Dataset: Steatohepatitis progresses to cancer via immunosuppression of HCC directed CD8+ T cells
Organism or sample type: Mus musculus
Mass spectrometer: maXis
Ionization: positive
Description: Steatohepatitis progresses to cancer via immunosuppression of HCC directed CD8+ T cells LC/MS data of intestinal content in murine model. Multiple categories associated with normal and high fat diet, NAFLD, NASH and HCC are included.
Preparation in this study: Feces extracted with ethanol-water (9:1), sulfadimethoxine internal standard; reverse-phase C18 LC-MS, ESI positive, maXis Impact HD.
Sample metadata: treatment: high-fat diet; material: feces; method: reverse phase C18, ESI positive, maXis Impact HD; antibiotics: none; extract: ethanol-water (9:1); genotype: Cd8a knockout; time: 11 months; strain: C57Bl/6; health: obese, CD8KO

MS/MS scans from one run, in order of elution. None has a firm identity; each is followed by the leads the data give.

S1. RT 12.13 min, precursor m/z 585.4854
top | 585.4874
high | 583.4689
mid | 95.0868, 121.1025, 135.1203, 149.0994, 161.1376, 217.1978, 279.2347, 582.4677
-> Ion formula probably C38H65O4+. This scan alone may not settle the call.

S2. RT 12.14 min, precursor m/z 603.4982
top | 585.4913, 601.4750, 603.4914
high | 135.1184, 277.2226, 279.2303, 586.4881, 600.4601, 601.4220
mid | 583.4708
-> Losses from the precursor: H2O to 585.4913. By mass alone: 135.1184 C10H15+.

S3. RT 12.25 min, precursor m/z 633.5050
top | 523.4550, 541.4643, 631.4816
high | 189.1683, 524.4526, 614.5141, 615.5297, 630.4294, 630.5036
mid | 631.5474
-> Ion formula probably C39H69O6+. This scan alone may not settle the call. Much of the strong signal is not assigned to this ion.

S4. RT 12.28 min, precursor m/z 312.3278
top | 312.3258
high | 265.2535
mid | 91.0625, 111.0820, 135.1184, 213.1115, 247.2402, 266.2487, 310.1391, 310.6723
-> Ion formula probably C20H42NO+. This scan alone may not settle the call.

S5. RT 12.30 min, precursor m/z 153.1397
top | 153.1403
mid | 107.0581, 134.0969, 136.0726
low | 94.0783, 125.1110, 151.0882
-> Ion formula probably C9H17N2+. This scan alone may not settle the call.

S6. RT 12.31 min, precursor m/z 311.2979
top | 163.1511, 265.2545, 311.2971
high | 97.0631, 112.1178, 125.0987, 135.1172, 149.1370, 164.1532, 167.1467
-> Ion formula C20H39O2+; adduct and structure open. This scan alone may not settle the call. Much of the strong signal is not assigned to this ion.

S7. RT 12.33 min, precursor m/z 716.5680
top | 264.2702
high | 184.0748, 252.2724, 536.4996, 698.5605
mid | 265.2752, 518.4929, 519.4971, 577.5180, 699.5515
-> Losses from the precursor: H2O to 698.5605. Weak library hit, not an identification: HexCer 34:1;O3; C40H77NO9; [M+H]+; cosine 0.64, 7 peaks. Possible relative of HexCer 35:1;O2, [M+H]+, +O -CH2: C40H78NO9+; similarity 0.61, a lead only.

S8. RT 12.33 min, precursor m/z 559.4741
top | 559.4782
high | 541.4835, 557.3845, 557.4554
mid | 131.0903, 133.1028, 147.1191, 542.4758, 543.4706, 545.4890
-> Ion formula probably C36H63O4+.

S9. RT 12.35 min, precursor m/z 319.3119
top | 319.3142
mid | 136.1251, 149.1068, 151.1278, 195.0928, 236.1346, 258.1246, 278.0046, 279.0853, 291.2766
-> Ion formula probably C21H39N2+. This scan alone may not settle the call.

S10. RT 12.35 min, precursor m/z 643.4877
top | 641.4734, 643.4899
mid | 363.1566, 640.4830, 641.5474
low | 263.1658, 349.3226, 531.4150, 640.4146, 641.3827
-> Ion formula probably C38H68NaO6+. This scan alone may not settle the call.

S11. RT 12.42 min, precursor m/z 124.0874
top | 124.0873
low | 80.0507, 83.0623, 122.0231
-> Ion formula C6H10N3+; adduct and structure open. This scan alone may not settle the call.

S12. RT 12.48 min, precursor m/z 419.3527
top | 153.0556 [C8H9O3+], 419.3505 [C27H47O3+ precursor]
mid | 146.9837
low | 109.0656, 124.0178, 125.0620, 141.0560 [C7H9O3+], 237.1560, 292.0092, 344.9128
-> Ion formula probably C27H47O3+. (p = 0.74).
Chance of each structure for C27H46O3 [M+H]+: methyl 4-nonadecoxybenzoate, CCCCCCCCCCCCCCCCCCCOc1ccc(C(=O)OC)cc1 (0.13); methyl 3-methyl-4-octadecoxybenzoate, CCCCCCCCCCCCCCCCCCOc1ccc(C(=O)OC)cc1C (0.04); not listed (0.83)

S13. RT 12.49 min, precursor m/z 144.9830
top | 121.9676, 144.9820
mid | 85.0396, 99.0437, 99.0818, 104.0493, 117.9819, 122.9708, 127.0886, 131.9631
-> Reads as inorganic or metal-containing ion. (p = 0.80)

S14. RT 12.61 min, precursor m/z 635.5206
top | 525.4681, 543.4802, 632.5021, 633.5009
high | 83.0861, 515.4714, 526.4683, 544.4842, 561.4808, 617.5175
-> Ion formula probably C39H71O6+. This scan alone may not settle the call.

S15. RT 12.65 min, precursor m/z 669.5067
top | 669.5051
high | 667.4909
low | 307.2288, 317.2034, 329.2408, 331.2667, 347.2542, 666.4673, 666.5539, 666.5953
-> Ranked ion formulas (unconfirmed): C37H69N2O8+ (72% of fragment height).

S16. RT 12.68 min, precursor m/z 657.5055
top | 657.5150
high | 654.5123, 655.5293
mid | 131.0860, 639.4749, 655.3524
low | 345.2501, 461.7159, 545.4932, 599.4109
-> Ion formula probably C39H70NaO6+. Another ion of the same compound would help confirm this.

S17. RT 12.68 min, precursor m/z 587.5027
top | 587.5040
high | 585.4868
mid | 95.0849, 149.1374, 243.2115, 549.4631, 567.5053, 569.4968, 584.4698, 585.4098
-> Ion formula probably C38H67O4+. This scan alone may not settle the call.

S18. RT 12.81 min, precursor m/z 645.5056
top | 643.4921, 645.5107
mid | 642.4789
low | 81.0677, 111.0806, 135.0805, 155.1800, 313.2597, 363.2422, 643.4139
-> Ion formula probably C40H69O6+. This scan alone may not settle the call.

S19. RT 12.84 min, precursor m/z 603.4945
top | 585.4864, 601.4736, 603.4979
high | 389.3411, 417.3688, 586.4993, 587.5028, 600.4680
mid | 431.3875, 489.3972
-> Ion formula probably C38H67O5+. This scan alone may not settle the call.

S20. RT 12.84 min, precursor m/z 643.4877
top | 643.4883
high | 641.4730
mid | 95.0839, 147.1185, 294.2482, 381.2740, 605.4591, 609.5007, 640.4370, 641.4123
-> Losses from the precursor: H2S to 609.5007. By mass alone: 147.1185 C11H15+.

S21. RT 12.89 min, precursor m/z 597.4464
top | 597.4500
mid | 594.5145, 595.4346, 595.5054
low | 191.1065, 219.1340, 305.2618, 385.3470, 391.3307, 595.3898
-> No confident match or formula.

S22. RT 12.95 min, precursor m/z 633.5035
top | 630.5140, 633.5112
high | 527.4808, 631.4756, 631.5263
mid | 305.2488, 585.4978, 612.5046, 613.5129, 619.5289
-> Unassigned.

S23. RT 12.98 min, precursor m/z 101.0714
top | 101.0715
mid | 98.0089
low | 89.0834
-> Ion formula probably C4H9N2O+. This scan alone may not settle the call.

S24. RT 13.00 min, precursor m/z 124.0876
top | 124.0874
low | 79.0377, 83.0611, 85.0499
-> Ion formula C6H10N3+; adduct and structure open. This scan alone may not settle the call.

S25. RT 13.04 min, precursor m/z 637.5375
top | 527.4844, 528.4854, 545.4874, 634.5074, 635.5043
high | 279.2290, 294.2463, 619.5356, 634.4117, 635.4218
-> Ion formula probably C39H73O6+. This scan alone may not settle the call. Much of the strong signal is not assigned to this ion.

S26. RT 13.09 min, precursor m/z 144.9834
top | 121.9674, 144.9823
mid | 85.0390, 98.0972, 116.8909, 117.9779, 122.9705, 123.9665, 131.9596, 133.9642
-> Not annotated.

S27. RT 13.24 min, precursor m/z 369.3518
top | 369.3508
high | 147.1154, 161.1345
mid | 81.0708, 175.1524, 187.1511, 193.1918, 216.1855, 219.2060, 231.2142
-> Ion formula C27H45+; adduct and structure open.

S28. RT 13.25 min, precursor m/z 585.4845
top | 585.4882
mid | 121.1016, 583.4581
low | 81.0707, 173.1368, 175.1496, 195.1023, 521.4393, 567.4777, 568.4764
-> Ion formula probably C38H65O4+. This scan alone may not settle the call.

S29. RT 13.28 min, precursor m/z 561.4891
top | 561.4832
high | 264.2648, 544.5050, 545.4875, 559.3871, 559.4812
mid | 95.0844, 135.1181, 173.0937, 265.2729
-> By mass alone: 135.1181 C10H15+.

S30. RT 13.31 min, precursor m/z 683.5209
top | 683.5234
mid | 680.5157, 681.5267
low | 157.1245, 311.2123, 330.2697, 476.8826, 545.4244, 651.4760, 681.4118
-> Ion formula probably C43H71O6+. This scan alone may not settle the call.

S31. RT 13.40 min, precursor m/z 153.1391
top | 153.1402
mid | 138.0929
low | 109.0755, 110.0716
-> Ion formula probably C9H17N2+.

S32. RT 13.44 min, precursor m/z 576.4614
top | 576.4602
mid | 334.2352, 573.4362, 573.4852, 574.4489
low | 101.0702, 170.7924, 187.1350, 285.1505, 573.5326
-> Ion formula probably C33H63NNaO5+. Another ion of the same compound would help confirm this.

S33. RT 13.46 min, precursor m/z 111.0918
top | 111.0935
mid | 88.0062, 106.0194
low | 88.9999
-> Ion formula probably C6H11N2+. This scan alone may not settle the call.

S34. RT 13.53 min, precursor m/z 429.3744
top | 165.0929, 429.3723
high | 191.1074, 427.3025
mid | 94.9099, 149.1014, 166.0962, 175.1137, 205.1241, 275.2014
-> Ion formula C29H49O2+; adduct and structure open.
